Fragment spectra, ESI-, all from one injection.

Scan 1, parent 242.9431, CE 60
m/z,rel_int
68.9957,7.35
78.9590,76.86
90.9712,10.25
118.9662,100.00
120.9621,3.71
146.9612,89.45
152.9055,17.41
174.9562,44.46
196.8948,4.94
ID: Likely inorganic or metal-containing ion. (p = 0.80). Eluted at 5.1 min.

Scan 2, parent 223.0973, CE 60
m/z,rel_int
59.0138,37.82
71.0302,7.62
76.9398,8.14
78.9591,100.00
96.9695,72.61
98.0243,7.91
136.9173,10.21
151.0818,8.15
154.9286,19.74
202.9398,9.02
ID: Ion formula probably C12H15O4-. Some main peaks are unassigned, so the spectrum may be mixed. Eluted at 5.1 min.

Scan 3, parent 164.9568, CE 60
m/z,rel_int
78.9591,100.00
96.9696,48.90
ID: Tentatively dihydroxymethyl dihydrogen phosphate, O=P(O)(O)OC(O)O or a related isomer (CH5O6P, [M+Na-2H]-). Another ion of the same compound would help confirm this. (p = 0.51). Eluted at 5.1 min.
Assigned peaks: 78.9591 = O3P- loss of CH3NaO3; 96.9696 = H2O4P- loss of CHNaO2

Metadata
Acquired on: Thermo Q Exactive Orbitrap
Preparation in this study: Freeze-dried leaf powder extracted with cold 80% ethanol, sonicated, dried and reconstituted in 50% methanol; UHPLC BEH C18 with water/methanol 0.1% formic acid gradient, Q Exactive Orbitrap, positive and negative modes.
Method: negative mode
Material: salicylic acid, abscisic acid, jasmonic acid, hydroxytyrosol mix
Run type: standard
Sample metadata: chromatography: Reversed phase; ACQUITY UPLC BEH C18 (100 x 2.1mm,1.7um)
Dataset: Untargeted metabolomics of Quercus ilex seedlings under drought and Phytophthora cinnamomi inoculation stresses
